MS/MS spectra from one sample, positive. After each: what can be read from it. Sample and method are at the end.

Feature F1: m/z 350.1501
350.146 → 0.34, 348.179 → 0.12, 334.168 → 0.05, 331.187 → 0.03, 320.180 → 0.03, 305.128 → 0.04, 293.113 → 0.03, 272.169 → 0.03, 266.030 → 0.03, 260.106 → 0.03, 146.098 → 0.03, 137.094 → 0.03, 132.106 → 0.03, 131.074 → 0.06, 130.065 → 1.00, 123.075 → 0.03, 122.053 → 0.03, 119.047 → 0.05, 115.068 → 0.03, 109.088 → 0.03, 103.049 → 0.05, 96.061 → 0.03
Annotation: Best ion formula, uncertain: C20H20N3O3+. tR 529 s.
Peaks:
- 350.146 C20H20N3O3+ precursor
- 305.128 C19H17N2O2+ (CH3NO lost)
- 130.065 C9H8N+
- 103.049 C3H7N2O2+

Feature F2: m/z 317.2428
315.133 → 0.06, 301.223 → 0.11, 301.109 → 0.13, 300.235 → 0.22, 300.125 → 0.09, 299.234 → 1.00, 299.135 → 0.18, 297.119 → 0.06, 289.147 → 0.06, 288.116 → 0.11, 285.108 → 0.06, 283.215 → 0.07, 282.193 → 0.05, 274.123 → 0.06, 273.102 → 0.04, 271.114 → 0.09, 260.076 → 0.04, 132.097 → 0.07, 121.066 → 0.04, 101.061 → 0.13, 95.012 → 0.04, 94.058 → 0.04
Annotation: Ranked ion formulas (unconfirmed): C16H33N2O4+ (37% of fragment height). Top candidate: [M+H]+ of C16H32N2O4. Under C16H33N2O4+: fragment formulas: 299.234 C16H31N2O3+, 101.061 C5H9O2+, 95.012 C5H3O2+. tR 534 s.

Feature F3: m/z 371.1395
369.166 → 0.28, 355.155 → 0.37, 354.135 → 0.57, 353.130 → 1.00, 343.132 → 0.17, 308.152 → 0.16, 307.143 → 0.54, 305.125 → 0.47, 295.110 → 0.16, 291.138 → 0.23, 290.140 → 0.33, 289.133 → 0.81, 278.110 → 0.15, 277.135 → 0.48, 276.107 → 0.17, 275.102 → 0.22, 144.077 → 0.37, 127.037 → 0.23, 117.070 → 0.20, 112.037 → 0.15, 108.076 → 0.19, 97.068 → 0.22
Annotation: Ranked ion formulas (unconfirmed): C20H20FN2O4+ (82% of fragment height). Top candidate: [M+H]+ of C20H19FN2O4. Under C20H20FN2O4+: assigned ions: 353.130 C20H18FN2O3+, 275.102 C14H15N2O4+, 127.037 C6H7O3+, 112.037 C5H6NO2+. tR 548 s.

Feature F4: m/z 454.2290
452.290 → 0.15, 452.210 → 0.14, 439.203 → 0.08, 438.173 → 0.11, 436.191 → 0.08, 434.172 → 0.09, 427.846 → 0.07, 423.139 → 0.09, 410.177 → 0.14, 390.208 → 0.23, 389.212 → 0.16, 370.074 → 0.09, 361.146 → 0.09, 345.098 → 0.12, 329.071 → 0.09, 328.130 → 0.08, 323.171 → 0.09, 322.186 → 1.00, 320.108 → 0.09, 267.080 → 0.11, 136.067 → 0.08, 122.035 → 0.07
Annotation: Mass differences fit CH2O2 + H2O to 390.208, C5H8O4 to 322.186. tR 554 s.

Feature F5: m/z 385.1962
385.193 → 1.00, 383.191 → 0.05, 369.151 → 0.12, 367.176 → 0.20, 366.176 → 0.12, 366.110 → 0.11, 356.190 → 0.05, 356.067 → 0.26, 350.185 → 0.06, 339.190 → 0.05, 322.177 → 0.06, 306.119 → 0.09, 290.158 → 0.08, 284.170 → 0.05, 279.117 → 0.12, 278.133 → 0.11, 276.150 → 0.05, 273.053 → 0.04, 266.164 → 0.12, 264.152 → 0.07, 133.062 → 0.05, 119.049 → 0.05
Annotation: Mass differences fit CH2O2 to 339.190. tR 556 s.

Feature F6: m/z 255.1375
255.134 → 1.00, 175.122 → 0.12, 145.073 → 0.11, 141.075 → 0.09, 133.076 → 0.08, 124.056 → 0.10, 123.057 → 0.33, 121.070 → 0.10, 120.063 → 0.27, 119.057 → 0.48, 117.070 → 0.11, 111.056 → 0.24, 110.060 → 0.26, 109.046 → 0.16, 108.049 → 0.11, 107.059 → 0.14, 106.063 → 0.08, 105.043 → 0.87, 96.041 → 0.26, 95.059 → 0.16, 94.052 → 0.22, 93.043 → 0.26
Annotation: Small ions: 120.063 C4H10NO3+, 111.056 C5H7N2O+. tR 567 s.

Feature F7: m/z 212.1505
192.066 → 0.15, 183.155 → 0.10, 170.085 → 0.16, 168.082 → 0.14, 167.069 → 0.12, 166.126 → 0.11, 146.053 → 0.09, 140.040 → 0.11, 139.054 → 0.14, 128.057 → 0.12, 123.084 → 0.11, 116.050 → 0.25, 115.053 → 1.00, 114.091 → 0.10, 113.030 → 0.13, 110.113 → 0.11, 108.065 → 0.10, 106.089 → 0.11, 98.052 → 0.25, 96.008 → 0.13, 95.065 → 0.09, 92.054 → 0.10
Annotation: Small ions: 108.065 C3H10NO3+. tR 576 s.

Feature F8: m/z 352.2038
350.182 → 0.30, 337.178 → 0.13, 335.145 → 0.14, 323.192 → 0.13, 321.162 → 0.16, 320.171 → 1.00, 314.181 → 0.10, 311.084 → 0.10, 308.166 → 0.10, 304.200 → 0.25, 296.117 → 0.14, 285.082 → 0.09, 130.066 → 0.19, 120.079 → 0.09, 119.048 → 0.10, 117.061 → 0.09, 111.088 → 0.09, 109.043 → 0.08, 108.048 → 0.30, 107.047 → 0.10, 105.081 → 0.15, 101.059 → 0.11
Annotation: Mass differences fit CH5N to 321.162, CH4S to 304.200. Ranked ion formulas (unconfirmed): C21H26N3O2+ (55% of fragment height). tR 580 s.

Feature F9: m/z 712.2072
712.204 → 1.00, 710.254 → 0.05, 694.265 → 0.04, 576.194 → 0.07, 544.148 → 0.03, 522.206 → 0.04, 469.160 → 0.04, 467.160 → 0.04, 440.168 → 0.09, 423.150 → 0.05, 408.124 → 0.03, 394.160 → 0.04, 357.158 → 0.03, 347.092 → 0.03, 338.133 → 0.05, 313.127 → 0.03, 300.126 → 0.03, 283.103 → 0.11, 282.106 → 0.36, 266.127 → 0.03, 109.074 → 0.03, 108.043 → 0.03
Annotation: Ranked ion formulas (unconfirmed): C31H38NO18+ (87% of fragment height). tR 582 s.

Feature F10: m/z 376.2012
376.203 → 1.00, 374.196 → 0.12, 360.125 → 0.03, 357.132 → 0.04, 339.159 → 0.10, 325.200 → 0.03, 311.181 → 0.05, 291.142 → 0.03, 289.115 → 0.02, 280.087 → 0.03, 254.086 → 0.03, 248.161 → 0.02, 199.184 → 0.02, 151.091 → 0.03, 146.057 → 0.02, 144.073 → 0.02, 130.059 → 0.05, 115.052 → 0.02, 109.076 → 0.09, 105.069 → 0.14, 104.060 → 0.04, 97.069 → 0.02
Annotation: Small ions: 109.076 C6H9N2+. tR 590 s.

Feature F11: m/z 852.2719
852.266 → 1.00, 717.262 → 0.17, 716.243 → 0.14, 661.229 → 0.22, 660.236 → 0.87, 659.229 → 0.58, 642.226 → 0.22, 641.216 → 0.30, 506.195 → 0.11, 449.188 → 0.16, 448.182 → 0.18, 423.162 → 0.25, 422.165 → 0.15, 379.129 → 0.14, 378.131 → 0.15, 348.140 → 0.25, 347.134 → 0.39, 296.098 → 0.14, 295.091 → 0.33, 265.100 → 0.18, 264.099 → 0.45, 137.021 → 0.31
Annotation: Tentatively Bacillibactin E, CC1OC(=O)C(NC(=O)CNC(=O)c2cccc(O)c2O)C(C)OC(=O)C(NC(=O)CNC(=O)c2cccc(O)c2O)C(C)OC(=O)C1NC(=O)CNC(=O)c1cccnc1 or a related isomer (C38H41N7O16, [M+H]+). tR 591 s.
Ranked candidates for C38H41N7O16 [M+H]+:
- Bacillibactin E, CC1OC(=O)C(NC(=O)CNC(=O)c2cccc(O)c2O)C(C)OC(=O)C(NC(=O)CNC(=O)c2cccc(O)c2O)C(C)OC(=O)C1NC(=O)CNC(=O)c1cccnc1: 0.68
- other: 0.32

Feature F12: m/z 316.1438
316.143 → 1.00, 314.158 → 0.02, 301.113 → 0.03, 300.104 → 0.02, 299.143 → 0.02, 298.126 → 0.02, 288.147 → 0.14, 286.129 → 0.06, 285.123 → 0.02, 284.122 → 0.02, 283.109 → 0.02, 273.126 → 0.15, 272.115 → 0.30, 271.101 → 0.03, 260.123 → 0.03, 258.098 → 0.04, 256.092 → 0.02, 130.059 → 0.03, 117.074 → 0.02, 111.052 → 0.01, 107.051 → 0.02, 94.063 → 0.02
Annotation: Best ion formula, uncertain: C20H18N3O+. tR 598 s.
Peaks:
- 316.143 C20H18N3O+ precursor
- 288.147 C19H18N3+ (CO lost)
- 286.129 C19H16N3+ (CH2O lost)
- 272.115 C18H14N3+ (C2H4O lost)
- 94.063 C6H8N+

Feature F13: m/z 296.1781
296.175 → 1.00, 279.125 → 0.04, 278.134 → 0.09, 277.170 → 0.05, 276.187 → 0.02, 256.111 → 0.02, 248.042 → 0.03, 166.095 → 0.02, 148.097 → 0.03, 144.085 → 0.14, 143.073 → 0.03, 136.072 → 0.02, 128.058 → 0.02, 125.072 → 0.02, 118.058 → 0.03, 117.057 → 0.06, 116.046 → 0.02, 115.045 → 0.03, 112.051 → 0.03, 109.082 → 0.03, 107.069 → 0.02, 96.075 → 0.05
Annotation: Small ions: 125.072 C6H9N2O+, 107.069 C4H11O3+. tR 601 s.

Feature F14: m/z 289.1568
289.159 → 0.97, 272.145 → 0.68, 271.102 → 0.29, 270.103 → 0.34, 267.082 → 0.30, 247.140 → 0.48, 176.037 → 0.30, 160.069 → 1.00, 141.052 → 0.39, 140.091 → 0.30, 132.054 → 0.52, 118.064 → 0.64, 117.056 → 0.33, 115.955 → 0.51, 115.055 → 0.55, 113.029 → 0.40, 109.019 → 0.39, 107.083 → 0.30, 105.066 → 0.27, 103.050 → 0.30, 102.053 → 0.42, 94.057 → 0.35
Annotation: Small ions: 140.091 C5H10N5+, 102.053 C4H8NO2+. tR 602 s.

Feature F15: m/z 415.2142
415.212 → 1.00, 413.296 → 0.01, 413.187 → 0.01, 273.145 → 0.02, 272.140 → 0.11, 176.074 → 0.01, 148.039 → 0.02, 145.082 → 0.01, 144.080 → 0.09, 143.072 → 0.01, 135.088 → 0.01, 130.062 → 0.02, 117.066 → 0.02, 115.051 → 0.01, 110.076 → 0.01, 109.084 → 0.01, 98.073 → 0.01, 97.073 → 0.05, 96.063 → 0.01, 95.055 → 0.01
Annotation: Best ion formula, uncertain: C25H27N4O2+. tR 603 s.
Peaks:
- 415.212 C25H27N4O2+ precursor
- 148.039 C8H6NO2+
- 144.080 C10H10N+
- 130.062 C4H8N3O2+
- 117.066 C4H9N2O2+
- 115.051 C4H7N2O2+

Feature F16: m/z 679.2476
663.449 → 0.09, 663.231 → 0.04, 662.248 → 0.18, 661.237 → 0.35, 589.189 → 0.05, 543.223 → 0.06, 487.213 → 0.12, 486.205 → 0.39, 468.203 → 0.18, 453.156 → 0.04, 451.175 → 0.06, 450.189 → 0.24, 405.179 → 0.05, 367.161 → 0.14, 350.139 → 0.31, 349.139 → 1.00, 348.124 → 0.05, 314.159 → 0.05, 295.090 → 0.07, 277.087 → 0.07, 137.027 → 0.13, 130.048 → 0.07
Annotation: Mass differences fit H2O to 661.237. Ranked ion formulas (unconfirmed): C35H39N2O12+ (91% of fragment height). tR 605 s.

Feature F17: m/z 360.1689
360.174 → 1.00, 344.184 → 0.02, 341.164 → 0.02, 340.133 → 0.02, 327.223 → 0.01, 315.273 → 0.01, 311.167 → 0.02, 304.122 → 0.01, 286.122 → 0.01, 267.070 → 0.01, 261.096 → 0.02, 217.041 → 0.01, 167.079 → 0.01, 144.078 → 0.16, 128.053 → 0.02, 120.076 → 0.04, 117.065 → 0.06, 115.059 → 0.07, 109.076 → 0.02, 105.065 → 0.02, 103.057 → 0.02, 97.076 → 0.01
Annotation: Small ions: 97.076 C5H9N2+. tR 608 s.

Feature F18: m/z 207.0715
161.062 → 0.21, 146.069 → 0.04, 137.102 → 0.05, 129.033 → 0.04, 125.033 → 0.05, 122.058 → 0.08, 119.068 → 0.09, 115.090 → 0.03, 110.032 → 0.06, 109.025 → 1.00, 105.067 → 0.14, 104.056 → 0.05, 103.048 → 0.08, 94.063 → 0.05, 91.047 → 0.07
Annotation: Small ions: 103.048 C3H7N2O2+. Ranked ion formulas (unconfirmed): C5H11N4O5+ (68% of fragment height). tR 608 s.

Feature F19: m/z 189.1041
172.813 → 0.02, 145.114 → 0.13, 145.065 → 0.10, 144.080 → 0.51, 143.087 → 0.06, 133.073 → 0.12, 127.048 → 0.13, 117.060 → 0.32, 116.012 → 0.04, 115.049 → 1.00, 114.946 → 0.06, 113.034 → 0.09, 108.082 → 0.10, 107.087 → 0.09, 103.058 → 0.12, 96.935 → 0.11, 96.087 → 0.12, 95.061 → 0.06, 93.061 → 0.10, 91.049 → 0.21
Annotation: Mass differences fit CO2 to 145.114. Small ions: 108.082 C7H10N+, 107.087 C8H11+, 95.061 C5H7N2+. tR 616 s.

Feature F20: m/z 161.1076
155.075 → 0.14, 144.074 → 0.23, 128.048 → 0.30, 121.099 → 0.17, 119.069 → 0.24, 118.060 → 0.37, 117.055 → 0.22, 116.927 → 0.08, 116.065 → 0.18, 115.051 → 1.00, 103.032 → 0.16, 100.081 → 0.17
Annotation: The ion is C10H13N2+. This scan alone may not settle the call. Much of the strong signal is not assigned to this ion. tR 631 s.

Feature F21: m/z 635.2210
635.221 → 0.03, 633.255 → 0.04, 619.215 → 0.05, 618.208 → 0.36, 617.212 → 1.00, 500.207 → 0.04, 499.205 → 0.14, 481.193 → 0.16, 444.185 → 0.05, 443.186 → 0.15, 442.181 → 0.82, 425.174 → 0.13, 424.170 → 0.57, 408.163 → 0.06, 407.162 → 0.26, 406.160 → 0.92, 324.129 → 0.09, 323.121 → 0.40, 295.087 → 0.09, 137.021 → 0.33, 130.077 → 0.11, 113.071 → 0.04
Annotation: Mass differences fit H2O to 617.212. Ranked ion formulas (unconfirmed): C28H35N4O13+ (100% of fragment height). tR 649 s.

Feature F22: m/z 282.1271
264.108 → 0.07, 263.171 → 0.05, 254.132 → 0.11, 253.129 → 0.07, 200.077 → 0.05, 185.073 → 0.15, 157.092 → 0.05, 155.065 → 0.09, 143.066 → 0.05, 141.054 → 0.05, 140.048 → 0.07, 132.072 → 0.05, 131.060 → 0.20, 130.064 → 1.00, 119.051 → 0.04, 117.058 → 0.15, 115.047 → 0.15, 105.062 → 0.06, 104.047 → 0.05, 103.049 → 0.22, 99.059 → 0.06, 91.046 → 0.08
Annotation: Best ion formula, uncertain: C16H16N3O2+. This scan alone may not settle the call. tR 649 s.
Peaks:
- 140.048 C10H6N+
- 131.060 C8H7N2+
- 130.064 C9H8N+
- 103.049 C3H7N2O2+

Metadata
Source: Bacillus
Acquired on: micrOTOF-Q II
Study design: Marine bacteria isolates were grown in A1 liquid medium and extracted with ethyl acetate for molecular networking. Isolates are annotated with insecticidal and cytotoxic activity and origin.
Medium: A1 liquid medium
Method: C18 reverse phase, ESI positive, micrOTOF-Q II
Insecticidal activity class: C
Extract: ethyl acetate
Material: bacterial culture extract
Setting: marine, Antarctica
Data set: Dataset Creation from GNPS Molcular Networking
